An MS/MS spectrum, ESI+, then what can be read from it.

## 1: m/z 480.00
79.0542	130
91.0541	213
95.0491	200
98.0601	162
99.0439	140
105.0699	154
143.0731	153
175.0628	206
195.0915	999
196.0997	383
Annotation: Reads as inorganic or metal-containing ion. This scan alone may not settle the call. (p = 0.78). Retention time: 391 s.

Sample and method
Organism listed for the study: Water
Study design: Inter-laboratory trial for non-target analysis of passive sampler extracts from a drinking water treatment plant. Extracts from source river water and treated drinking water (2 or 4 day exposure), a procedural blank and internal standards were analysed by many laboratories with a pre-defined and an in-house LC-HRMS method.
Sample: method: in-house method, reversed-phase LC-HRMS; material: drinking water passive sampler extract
Tags: Network
MassIVE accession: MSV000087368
